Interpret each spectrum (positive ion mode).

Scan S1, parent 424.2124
* 84.0417:43
* 86.0971:48 (C5H12N+)
* 91.0530:43
* 102.0561:89 (C4H8NO2+)
* 107.0479:46
* 119.0486:56 (C8H7O+)
* 135.0671:48
* 136.0757:999 (C8H10NO+)
* 202.0891:96
* 220.0949:60
* 247.1084:251 (C13H15N2O3+ (C7H15NO4 lost))
* 265.1165:246
* 266.1220:41
Annotation: [M+H]+ of C20H29N3O7; a weak lead is Glu-Tyr-Leu, CC(C)CC(NC(=O)C(Cc1ccc(O)cc1)NC(=O)C(N)CCC(=O)O)C(=O)O or something close to it. Likely class: Polypeptides. Confidence 0.52. Retention 167 s.
Ranked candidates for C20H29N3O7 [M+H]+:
- Glu-Tyr-Ile, CCC(C)C(NC(=O)C(Cc1ccc(O)cc1)NC(=O)C(N)CCC(=O)O)C(=O)O, p=6%
- Glu-Tyr-Leu, CC(C)CC(NC(=O)C(Cc1ccc(O)cc1)NC(=O)C(N)CCC(=O)O)C(=O)O, p=5%
- other, p=89%

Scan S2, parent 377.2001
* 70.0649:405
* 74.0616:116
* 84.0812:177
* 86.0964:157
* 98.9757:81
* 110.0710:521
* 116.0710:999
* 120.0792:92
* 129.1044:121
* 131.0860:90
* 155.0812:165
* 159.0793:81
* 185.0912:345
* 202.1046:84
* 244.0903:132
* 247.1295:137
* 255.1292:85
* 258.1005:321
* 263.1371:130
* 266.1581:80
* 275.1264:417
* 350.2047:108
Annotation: By mass alone: 131.0860 C10H11+, 116.0710 C5H10NO2+, 110.0710 C5H8N3+, 86.0964 C5H12N+, 84.0812 C5H10N+, 70.0649 C4H8N+. Commonly read as 110.0710 (histidine immonium), 86.0964 (leucine or isoleucine immonium), 84.0812 (lysine or pipecolate immonium), though other structures fit. No formula scored well. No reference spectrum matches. Retention 168 s.

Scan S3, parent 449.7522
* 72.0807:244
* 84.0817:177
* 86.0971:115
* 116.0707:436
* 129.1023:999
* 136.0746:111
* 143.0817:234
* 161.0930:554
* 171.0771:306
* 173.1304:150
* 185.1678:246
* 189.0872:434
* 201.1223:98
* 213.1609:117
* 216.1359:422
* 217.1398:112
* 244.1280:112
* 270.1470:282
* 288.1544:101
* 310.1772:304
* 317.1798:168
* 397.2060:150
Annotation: By mass alone: 171.0771 C7H11N2O3+, 143.0817 C6H11N2O2+, 129.1023 C6H13N2O+, 116.0707 C5H10NO2+, 72.0807 C4H10N+. No formula scored well. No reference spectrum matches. Retention 169 s.

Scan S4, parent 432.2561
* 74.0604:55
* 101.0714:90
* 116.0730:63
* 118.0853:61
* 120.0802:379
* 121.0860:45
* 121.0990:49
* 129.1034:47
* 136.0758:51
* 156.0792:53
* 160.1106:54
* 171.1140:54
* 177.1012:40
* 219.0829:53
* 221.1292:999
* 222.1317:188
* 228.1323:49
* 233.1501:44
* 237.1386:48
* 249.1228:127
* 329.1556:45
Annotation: By mass alone: 136.0758 C8H10NO+, 101.0714 C4H9N2O+, 74.0604 C3H8NO+. No formula scored well. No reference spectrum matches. Retention 170 s.

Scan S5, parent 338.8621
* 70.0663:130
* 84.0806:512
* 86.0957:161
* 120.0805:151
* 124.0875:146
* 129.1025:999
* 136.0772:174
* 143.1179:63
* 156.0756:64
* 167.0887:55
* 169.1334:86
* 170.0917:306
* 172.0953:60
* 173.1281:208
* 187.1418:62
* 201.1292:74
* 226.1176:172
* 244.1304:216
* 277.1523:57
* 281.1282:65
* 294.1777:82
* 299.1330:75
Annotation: By mass alone: 129.1025 C6H13N2O+, 124.0875 C6H10N3+, 120.0805 C8H10N+, 84.0806 C5H10N+. Commonly read as 120.0805 (phenylalanine immonium), 84.0806 (lysine or pipecolate immonium), though other structures fit. No formula scored well. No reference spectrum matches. Retention 171 s.

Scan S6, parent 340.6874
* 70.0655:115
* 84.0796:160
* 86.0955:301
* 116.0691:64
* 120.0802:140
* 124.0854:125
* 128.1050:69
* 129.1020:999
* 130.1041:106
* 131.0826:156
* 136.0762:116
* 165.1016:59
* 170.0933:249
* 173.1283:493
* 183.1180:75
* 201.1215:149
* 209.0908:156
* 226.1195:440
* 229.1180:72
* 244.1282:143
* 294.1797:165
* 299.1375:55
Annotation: By mass alone: 136.0762 C8H10NO+, 129.1020 C6H13N2O+, 70.0655 C4H8N+. No formula scored well. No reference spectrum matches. Retention 172 s.

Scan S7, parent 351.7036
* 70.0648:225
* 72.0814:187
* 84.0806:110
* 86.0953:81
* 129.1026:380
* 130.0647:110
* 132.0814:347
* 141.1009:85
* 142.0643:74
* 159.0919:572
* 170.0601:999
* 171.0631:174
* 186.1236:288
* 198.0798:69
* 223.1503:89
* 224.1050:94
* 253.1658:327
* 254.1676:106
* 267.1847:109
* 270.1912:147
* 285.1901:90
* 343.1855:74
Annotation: By mass alone: 132.0814 C9H10N+, 129.1026 C6H13N2O+, 84.0806 C5H10N+, 70.0648 C4H8N+. Commonly read as 70.0648 (proline immonium), though other structures fit. No formula scored well. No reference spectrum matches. Retention 177 s.

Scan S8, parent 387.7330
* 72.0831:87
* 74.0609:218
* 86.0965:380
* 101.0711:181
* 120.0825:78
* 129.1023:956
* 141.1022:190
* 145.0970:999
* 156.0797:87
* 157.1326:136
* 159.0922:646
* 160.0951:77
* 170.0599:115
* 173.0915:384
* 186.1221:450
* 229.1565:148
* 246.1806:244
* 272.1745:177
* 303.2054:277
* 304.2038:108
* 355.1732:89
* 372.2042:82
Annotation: By mass alone: 159.0922 C10H11N2+, 145.0970 C6H13N2O2+, 141.1022 C7H13N2O+, 129.1023 C6H13N2O+, 101.0711 C4H9N2O+, 86.0965 C5H12N+. Commonly read as 159.0922 (tryptophan immonium), 86.0965 (leucine or isoleucine immonium), though other structures fit. No formula scored well. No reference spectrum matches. Retention 200 s.

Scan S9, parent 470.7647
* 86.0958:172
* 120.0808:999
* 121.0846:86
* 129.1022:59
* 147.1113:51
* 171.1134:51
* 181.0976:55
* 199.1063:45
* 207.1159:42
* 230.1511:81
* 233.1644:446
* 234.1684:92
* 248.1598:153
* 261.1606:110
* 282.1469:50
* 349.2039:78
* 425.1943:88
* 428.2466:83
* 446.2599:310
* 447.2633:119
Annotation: By mass alone: 171.1134 C8H15N2O2+, 129.1022 C6H13N2O+, 120.0808 C8H10N+. Commonly read as 120.0808 (phenylalanine immonium), though other structures fit. No formula scored well. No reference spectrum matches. Retention 207 s.

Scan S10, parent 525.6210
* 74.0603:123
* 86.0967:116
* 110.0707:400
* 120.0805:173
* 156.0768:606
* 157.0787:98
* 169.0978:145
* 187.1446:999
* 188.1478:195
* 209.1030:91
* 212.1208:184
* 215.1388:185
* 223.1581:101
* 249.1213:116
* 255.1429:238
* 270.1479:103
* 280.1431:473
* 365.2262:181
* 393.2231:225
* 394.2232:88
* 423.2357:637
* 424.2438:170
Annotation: By mass alone: 169.0978 C8H13N2O2+, 156.0768 C6H10N3O2+, 120.0805 C8H10N+, 86.0967 C5H12N+, 74.0603 C3H8NO+. Commonly read as 120.0805 (phenylalanine immonium), though other structures fit. No formula scored well. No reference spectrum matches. Retention 210 s.

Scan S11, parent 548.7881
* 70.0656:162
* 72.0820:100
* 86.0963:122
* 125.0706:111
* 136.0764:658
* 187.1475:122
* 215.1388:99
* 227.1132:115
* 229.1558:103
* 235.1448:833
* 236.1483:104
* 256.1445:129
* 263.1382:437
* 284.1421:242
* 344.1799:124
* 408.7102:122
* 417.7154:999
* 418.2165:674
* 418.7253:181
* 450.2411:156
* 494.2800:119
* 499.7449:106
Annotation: By mass alone: 125.0706 C6H9N2O+, 86.0963 C5H12N+, 70.0656 C4H8N+. Commonly read as 70.0656 (proline immonium), though other structures fit. No formula scored well. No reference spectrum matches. Retention 214 s.

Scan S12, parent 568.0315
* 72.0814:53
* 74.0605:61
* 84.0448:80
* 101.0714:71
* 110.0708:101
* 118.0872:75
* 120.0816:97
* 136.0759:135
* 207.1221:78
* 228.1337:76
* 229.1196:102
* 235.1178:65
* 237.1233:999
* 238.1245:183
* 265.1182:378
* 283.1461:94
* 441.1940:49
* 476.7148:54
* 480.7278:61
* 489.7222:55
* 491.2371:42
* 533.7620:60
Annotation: By mass alone: 136.0759 C8H10NO+, 101.0714 C4H9N2O+, 84.0448 C4H6NO+, 74.0605 C3H8NO+. No formula scored well. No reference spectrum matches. Retention 215 s.

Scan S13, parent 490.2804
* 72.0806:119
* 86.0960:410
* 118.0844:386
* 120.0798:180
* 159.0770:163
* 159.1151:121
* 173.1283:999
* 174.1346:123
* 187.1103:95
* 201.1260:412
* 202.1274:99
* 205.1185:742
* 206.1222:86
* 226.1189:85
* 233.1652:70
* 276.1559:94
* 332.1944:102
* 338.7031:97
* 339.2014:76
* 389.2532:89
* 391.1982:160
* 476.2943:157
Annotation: By mass alone: 173.1283 C8H17N2O2+, 159.0770 C6H11N2O3+, 72.0806 C4H10N+. No formula scored well. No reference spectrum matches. Retention 223 s.

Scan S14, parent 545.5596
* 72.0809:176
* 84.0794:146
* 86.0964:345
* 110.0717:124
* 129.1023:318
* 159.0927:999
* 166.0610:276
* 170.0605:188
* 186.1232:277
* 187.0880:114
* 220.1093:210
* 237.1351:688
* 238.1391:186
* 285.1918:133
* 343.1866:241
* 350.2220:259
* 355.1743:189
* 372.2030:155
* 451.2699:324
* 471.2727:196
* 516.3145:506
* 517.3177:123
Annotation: By mass alone: 166.0610 C7H8N3O2+, 129.1023 C6H13N2O+, 110.0717 C5H8N3+, 86.0964 C5H12N+, 72.0809 C4H10N+. Commonly read as 86.0964 (leucine or isoleucine immonium), though other structures fit. No formula scored well. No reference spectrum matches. Retention 227 s.

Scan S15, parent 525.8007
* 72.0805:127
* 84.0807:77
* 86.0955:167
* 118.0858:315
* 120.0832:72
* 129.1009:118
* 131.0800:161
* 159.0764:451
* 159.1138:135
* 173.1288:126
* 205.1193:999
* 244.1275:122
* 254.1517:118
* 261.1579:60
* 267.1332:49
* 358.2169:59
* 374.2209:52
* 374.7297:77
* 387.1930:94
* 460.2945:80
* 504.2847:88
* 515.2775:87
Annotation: By mass alone: 173.1288 C8H17N2O2+, 159.0764 C6H11N2O3+, 84.0807 C5H10N+, 72.0805 C4H10N+. No formula scored well. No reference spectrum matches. Retention 229 s.

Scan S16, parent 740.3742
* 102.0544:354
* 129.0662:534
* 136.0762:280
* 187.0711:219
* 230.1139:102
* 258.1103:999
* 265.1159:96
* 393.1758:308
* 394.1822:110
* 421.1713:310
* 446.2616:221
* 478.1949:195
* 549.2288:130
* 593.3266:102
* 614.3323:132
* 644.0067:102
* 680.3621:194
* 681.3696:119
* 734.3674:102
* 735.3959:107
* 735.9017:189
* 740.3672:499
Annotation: By mass alone: 136.0762 C8H10NO+, 129.0662 C5H9N2O2+. Commonly read as 136.0762 (tyrosine immonium), though other structures fit. No formula scored well. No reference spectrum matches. Retention 257 s.

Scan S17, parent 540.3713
* 86.0946:43
* 104.1069:454 (C5H14NO+)
* 124.9990:57 (C2H6O4P+)
* 142.9389:43
* 184.0727:999 (C5H15NO4P+)
* 258.1126:68
* 522.3596:47
* 540.3657:158 (C26H55NO8P+ precursor)
Annotation: Ion C26H55NO8P+, likely [M+H]+ of C26H54NO8P; structure open. Confidence 0.90. Retention 343 s.

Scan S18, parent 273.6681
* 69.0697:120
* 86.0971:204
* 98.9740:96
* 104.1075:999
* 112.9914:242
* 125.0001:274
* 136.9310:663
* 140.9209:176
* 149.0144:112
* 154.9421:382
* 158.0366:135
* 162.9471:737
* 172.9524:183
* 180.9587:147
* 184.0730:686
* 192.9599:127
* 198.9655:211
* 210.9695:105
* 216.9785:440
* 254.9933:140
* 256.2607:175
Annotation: Likely inorganic or metal-containing ion. Confidence 0.80. Retention 409 s.

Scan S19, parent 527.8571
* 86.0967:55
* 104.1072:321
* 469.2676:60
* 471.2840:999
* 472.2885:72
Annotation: By mass alone: 104.1072 C5H14NO+, 86.0967 C5H12N+. Commonly read as 104.1072 (choline), though other structures fit. No formula scored well. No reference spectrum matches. Retention 410 s.

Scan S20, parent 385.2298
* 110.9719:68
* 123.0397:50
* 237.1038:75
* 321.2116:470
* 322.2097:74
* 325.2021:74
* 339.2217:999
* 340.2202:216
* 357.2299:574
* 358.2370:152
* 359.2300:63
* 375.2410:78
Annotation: Neutral losses: CH2O2 to 339.2217, CH2O2 + H2O to 321.2116. No formula scored well. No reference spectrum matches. Retention 430 s.

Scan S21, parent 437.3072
* 83.0848:64 (C6H11+)
* 94.9901:95 (CH4O3P+)
* 95.0858:50 (C7H11+)
* 113.0002:999 (CH6O4P+)
* 131.0096:50 (CH8O5P+)
* 169.0251:167
* 179.0645:57
* 275.1658:50
* 343.1956:238
* 361.2032:101
Annotation: Best ion formula, uncertain: C22H46O6P+. This scan alone may not settle the call. Confidence 0.72. Retention 480 s.

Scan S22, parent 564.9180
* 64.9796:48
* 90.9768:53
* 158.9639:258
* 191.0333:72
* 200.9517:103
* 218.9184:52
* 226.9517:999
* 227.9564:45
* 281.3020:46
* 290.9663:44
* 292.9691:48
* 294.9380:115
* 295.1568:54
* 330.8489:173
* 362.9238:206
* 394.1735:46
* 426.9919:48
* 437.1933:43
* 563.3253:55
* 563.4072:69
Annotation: Likely inorganic or metal-containing ion. Confidence 0.65. Retention 714 s.

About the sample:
Organism or sample type: Homo sapiens
Acquired on: maXis
Preparation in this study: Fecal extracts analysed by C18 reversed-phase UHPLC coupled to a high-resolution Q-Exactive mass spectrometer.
Material: feces
Clinical group: Crohn's disease
Study: IBD Severity Part 2 Human Samples
Repository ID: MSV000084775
